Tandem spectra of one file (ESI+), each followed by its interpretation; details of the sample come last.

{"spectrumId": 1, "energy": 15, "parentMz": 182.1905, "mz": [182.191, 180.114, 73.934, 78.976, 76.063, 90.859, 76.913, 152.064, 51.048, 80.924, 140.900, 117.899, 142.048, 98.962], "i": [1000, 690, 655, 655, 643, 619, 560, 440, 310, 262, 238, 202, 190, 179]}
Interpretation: Tentative composition C12H24N+. A better scan would help confirm this. Some main peaks are unassigned, so the spectrum may be mixed. RT = 7.4 min

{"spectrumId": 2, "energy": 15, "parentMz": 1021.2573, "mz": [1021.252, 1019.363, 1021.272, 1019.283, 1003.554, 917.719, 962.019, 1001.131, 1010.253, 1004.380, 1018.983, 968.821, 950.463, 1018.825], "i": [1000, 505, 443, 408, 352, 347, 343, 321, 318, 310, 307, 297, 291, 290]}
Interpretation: Reads as multiply charged ion. Another ion of the same compound would help confirm this. The spectrum may be mixed. RT = 7.7 min

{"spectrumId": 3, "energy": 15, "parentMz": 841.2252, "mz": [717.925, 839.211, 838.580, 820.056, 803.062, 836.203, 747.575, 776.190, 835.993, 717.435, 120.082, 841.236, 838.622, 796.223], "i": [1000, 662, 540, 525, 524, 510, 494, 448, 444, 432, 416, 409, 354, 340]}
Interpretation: Formula: undetermined. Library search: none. The spectrum may be mixed. RT = 7.5 min

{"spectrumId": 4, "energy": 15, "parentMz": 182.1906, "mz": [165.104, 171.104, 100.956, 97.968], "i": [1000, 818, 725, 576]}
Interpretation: Tentative composition C12H24N+. A better scan would help confirm this. Some main peaks are unassigned, so the spectrum may be mixed. RT = 7.4 min

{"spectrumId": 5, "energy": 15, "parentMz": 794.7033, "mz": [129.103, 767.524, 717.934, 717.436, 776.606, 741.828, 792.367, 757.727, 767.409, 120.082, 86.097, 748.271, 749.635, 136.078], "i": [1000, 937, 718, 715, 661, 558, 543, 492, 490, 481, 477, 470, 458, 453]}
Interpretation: Formula: undetermined. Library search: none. The spectrum may be mixed. RT = 7.7 min

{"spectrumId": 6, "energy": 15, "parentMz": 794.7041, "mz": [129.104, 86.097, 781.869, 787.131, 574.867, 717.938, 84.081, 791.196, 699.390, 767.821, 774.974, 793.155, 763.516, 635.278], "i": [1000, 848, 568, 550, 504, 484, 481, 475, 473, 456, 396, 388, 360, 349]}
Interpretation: Formula: undetermined. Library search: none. The spectrum may be mixed. RT = 7.6 min

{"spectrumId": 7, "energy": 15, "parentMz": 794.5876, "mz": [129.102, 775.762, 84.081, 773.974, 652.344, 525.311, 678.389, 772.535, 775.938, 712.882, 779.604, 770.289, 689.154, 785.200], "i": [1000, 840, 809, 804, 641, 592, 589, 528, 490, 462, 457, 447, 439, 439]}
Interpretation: Reads as multiply charged ion. Another ion of the same compound would help confirm this. The spectrum may be mixed. RT = 7.5 min

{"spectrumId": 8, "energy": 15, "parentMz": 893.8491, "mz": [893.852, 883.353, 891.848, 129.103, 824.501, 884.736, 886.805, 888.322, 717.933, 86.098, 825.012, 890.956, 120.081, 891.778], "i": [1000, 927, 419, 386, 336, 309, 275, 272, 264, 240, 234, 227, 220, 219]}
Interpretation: Formula: undetermined. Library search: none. The spectrum may be mixed. RT = 7.5 min

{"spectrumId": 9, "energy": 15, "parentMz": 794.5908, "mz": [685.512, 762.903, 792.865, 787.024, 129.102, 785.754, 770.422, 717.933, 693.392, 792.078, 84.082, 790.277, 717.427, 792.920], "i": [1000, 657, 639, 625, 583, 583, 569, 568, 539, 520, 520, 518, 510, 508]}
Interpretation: Reads as multiply charged ion. Another ion of the same compound would help confirm this. The spectrum may be mixed. RT = 7.7 min

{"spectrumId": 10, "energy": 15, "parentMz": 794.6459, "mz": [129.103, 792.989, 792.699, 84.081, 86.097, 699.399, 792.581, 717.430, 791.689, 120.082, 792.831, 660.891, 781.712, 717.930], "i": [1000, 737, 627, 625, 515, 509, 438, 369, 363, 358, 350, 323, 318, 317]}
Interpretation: Formula: undetermined. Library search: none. The spectrum may be mixed. RT = 7.6 min

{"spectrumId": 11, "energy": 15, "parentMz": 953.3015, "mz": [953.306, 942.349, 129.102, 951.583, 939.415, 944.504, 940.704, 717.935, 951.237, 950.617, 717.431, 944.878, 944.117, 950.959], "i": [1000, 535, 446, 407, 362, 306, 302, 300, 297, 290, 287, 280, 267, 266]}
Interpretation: Reads as multiply charged ion. Another ion of the same compound would help confirm this. The spectrum may be mixed. RT = 7.5 min

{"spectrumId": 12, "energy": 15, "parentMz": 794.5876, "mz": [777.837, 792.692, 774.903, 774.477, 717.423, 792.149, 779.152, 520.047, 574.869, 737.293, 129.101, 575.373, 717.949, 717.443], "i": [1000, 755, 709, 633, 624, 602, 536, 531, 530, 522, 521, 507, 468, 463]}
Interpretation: Reads as multiply charged ion. Another ion of the same compound would help confirm this. The spectrum may be mixed. RT = 7.5 min

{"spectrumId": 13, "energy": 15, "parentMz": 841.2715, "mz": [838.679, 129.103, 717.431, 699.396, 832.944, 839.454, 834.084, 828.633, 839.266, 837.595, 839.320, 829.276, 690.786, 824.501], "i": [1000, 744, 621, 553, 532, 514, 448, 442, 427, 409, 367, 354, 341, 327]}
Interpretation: Formula: undetermined. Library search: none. The spectrum may be mixed. RT = 7.5 min

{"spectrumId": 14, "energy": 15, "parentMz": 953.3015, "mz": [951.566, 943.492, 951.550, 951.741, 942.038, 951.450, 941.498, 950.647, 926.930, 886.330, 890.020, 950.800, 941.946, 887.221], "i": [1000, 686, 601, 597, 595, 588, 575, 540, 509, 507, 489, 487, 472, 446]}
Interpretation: Reads as multiply charged ion. Another ion of the same compound would help confirm this. The spectrum may be mixed. RT = 7.5 min

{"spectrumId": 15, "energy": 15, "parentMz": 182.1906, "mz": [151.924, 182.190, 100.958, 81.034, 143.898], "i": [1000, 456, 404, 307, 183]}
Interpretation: Tentative composition C12H24N+. A better scan would help confirm this. Some main peaks are unassigned, so the spectrum may be mixed. RT = 7.4 min

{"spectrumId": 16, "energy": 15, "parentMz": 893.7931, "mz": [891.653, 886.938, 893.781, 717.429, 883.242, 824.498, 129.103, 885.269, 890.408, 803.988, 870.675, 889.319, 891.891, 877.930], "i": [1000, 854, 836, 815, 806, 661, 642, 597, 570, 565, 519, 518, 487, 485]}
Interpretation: Reads as multiply charged ion. Another ion of the same compound would help confirm this. The spectrum may be mixed. RT = 7.7 min

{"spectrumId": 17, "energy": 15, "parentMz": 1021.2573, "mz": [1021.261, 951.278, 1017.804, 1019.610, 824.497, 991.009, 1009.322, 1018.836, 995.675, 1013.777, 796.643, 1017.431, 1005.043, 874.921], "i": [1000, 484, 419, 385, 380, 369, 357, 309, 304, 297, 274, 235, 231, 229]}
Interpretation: Reads as multiply charged ion. Another ion of the same compound would help confirm this. The spectrum may be mixed. RT = 7.7 min

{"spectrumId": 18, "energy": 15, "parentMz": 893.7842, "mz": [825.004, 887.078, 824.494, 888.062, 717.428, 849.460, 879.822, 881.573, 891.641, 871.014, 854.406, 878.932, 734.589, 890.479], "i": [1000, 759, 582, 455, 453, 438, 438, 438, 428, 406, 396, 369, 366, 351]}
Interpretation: Reads as multiply charged ion. Another ion of the same compound would help confirm this. The spectrum may be mixed. RT = 7.5 min

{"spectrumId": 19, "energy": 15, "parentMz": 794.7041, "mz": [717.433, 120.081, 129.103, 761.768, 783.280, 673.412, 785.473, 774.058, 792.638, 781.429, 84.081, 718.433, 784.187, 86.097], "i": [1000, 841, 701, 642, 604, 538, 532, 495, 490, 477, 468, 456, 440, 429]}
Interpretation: Formula: undetermined. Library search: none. The spectrum may be mixed. RT = 7.7 min

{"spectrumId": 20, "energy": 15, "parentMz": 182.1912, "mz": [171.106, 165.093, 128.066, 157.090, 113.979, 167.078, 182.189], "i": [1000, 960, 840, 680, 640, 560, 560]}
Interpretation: Tentative composition C12H24N+. A better scan would help confirm this. Some main peaks are unassigned, so the spectrum may be mixed. RT = 7.4 min

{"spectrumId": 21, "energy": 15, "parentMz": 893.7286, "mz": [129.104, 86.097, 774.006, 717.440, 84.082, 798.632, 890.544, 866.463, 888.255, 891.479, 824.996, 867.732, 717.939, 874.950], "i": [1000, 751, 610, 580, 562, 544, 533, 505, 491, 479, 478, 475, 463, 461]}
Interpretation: Reads as multiply charged ion. Another ion of the same compound would help confirm this. The spectrum may be mixed. RT = 7.7 min

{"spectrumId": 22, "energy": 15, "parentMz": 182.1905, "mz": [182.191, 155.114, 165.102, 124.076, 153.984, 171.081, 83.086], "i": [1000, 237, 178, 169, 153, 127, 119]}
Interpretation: Tentative composition C12H24N+. A better scan would help confirm this. RT = 7.4 min

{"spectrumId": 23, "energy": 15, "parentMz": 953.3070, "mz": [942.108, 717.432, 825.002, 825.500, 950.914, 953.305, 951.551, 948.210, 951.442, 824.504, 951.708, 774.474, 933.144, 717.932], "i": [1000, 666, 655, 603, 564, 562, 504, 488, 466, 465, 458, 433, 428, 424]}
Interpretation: Reads as multiply charged ion. Another ion of the same compound would help confirm this. The spectrum may be mixed. RT = 7.6 min

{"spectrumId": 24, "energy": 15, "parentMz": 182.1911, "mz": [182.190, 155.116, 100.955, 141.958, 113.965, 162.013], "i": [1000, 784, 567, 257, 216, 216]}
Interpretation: Tentative composition C12H24N+. A better scan would help confirm this. Some main peaks are unassigned, so the spectrum may be mixed. RT = 7.3 min

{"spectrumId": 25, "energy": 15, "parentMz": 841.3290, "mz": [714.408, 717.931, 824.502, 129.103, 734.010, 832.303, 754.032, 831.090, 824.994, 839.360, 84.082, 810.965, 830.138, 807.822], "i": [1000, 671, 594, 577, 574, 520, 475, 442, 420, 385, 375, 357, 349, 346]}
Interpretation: Formula: undetermined. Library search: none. The spectrum may be mixed. RT = 7.5 min

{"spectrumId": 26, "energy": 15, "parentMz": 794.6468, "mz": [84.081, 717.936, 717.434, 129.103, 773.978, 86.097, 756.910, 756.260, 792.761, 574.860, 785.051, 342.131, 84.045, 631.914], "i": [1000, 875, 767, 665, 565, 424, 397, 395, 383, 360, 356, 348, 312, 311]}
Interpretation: Formula: undetermined. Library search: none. The spectrum may be mixed. RT = 7.6 min

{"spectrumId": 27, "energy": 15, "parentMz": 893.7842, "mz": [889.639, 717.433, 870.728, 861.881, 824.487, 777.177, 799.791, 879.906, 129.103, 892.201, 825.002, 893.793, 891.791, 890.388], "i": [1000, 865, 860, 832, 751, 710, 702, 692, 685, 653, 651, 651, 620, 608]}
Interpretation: Reads as multiply charged ion. Another ion of the same compound would help confirm this. The spectrum may be mixed. RT = 7.5 min

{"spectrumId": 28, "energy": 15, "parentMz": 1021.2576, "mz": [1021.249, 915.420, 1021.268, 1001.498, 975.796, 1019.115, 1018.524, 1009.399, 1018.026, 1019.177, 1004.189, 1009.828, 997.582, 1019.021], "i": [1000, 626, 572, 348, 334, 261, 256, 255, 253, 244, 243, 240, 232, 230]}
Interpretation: Reads as multiply charged ion. Another ion of the same compound would help confirm this. The spectrum may be mixed. RT = 7.7 min

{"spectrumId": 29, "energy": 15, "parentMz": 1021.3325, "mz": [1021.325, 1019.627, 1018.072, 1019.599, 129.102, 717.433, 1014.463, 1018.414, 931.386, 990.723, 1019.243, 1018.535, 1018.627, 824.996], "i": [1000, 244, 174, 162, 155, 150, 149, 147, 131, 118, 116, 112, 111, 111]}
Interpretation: Reads as multiply charged ion. Another ion of the same compound would help confirm this. The spectrum may be mixed. RT = 7.6 min

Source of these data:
Acquired on: Waters SYNAPT G2-S
